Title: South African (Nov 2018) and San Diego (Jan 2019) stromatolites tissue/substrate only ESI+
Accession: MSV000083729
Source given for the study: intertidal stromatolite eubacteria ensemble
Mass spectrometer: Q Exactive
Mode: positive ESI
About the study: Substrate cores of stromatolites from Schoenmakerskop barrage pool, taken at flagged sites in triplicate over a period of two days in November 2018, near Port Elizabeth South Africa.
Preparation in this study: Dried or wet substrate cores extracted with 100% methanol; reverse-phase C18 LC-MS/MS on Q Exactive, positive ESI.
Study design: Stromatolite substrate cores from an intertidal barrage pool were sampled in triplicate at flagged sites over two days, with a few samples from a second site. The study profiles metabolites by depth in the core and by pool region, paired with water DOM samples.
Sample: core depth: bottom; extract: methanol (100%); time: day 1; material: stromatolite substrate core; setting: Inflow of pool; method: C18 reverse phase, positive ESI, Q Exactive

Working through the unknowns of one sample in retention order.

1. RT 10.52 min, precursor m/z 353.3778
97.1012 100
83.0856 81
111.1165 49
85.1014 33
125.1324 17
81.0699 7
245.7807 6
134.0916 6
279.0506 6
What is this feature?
C24H49O+; most likely C24H48O as [M+H]+. No structure assigned. Class: Fatty Acyls. Estimated probability 0.85.
Peak assignments: 81.0699: C6H9+; 83.0856: C6H11+; 85.1014: C6H13+; 97.1012: C7H13+; 111.1165: C8H15+; 125.1324: C9H17+

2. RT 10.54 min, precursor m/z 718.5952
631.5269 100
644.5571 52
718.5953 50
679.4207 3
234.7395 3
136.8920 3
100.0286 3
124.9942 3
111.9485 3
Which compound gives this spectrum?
Tentative composition C42H81NNaO6+. Another ion of the same compound would help confirm this. Estimated probability 0.72.
Peak assignments: 644.5571: C39H75NNaO4+ loss of C3H6O2; 718.5953: C42H81NNaO6+ (precursor)

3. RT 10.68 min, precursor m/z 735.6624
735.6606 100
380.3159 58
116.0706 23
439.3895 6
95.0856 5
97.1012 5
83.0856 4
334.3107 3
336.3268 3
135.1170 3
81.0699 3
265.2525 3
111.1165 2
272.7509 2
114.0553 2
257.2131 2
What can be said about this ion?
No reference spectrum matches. Ranked ion formulas (unconfirmed): C45H87N2O5+ 0.31. Small ions: 135.1170 C10H15+, 116.0706 C5H10NO2+, 97.1012 C7H13+, 95.0856 C7H11+, 83.0856 C6H11+.

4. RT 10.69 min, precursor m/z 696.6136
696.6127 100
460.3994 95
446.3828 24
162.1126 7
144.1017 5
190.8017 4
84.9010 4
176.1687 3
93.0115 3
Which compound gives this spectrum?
Tentative composition C42H82NO6+. Estimated probability 0.73.
Peak assignments: 144.1017: C7H14NO2+; 162.1126: C7H16NO3+; 446.3828: C25H52NO5+; 460.3994: C26H54NO5+; 696.6127: C42H82NO6+ (precursor)

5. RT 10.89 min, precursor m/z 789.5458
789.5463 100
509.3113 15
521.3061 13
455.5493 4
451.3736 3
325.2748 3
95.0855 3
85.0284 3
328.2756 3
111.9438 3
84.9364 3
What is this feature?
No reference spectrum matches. No confident formula. Small ions: 95.0855 C7H11+, 85.0284 C4H5O2+.

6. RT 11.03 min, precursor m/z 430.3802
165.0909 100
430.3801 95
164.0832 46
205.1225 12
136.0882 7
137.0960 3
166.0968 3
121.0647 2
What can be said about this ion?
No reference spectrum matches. Ranked ion formulas (unconfirmed): C25H53NO2P+ 0.09.

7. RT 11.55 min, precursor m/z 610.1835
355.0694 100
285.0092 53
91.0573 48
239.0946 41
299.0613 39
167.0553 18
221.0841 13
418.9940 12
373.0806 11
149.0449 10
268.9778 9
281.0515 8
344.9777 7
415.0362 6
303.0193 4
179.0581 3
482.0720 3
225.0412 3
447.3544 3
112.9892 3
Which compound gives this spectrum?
Likely siloxane background ion. Estimated probability 0.95.

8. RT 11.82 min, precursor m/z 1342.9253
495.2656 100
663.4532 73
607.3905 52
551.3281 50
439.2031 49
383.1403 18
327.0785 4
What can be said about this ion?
Ion formula C84H130NO8P2+; adduct and structure open. Another ion of the same compound would help confirm this. Some main peaks are unassigned, so the spectrum may be mixed.

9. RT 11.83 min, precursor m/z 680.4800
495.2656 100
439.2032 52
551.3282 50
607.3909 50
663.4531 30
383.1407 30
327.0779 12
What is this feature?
[M+NH4]+ of C42H63O4P, probably Tris(2,4-di-tert-butylphenyl)phosphate, CC(C)(C)c1ccc(OP(=O)(Oc2ccc(C(C)(C)C)cc2C(C)(C)C)Oc2ccc(C(C)(C)C)cc2C(C)(C)C)c(C(C)(C)C)c1. Class: Organic phosphoric acids and derivatives. Estimated probability 0.84.
Peak assignments: 327.0779: C18H16O4P+; 383.1407: C22H24O4P+; 439.2032: C26H32O4P+; 495.2656: C30H40O4P+ loss of C12H27N; 551.3282: C34H48O4P+ loss of C8H19N; 607.3909: C38H56O4P+ loss of C4H11N; 663.4531: C42H64O4P+ loss of NH3
Possible structures for C42H63O4P [M+NH4]+ (probability): Tris(2,4-di-tert-butylphenyl)phosphate, CC(C)(C)c1ccc(OP(=O)(Oc2ccc(C(C)(C)C)cc2C(C)(C)C)Oc2ccc(C(C)(C)C)cc2C(C)(C)C)c(C(C)(C)C)c1: 0.84; not listed: 0.16

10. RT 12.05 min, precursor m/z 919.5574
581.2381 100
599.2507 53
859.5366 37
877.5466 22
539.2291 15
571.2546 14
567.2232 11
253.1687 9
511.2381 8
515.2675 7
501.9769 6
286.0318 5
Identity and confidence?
Tentative composition C55H75N4O8+. Estimated probability 0.63.
Peak assignments: 253.1687: C17H21N2+; 286.0318: C9H8N3O8+; 511.2381: C35H31N2O2+; 539.2291: C31H31N4O5+; 567.2232: C32H31N4O6+; 571.2546: C32H35N4O6+; 581.2381: C33H33N4O6+; 599.2507: C33H35N4O7+; 859.5366: C53H71N4O6+ loss of C2H4O2; 877.5466: C53H73N4O7+ loss of C2H2O

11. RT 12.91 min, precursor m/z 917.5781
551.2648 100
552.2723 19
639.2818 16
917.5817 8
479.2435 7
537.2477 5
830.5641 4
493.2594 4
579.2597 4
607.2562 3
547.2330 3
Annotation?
Tentative composition C56H77N4O7+. Estimated probability 0.68.
Peak assignments: 537.2477: C32H33N4O4+; 551.2648: C33H35N4O4+; 639.2818: C36H39N4O7+; 917.5817: C56H77N4O7+ (precursor)
Possible structures for C56H76N4O7 [M+H]+ (probability): C=Cc1c(C)c2cc3nc(c4c5nc(cc6[nH]c(cc1[nH]2)c(C)c6CC)C(C)=C5C(=O)OC4(OC)C(=O)OC)C(CCC(=O)OCC=C(C)CCCC(C)CCCC(C)CCCC(C)C)C3C: 0.17; C=Cc1c2[nH]c(c1C)C=C1N=C(C(=C(O)C(=O)OC)C3=NC(=CC4=NC(=C2)C(C)=C4CC)C(C)=C3C(=O)OC)C(CCC(=O)OCC=C(C)CCCC(C)CCCC(C)CCCC(C)C)C1C: 0.06; not listed: 0.77

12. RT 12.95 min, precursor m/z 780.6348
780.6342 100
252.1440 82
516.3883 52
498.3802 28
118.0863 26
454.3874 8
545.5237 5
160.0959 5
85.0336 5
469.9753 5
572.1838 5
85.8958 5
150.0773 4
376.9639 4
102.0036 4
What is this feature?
Tentative composition C46H86NO8+. Estimated probability 0.62.
Peak assignments: 118.0863: C5H12NO2+; 160.0959: C7H14NO3+; 252.1440: C10H22NO6+; 454.3874: C27H52NO4+; 498.3802: C28H52NO6+; 516.3883: C28H54NO7+; 780.6342: C46H86NO8+ (precursor)

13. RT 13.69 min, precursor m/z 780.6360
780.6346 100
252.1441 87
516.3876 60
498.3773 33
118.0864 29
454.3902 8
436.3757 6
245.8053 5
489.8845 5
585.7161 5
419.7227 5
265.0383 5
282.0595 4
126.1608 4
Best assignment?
Tentative composition C46H86NO8+. Estimated probability 0.62.
Peak assignments: 118.0864: C5H12NO2+; 252.1441: C10H22NO6+; 454.3902: C27H52NO4+; 498.3773: C28H52NO6+; 516.3876: C28H54NO7+; 780.6346: C46H86NO8+ (precursor)

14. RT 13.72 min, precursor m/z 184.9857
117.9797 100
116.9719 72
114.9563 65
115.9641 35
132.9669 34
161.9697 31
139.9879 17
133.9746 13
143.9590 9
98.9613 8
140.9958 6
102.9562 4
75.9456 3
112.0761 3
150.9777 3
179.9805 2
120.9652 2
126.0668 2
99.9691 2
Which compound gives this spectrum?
Likely inorganic or metal-containing ion. Estimated probability 0.80.

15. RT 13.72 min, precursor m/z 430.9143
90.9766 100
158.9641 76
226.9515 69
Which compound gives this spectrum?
Probably not a sample metabolite as such: salt cluster ion, C6H6O12Na7+. Estimated probability 0.84.
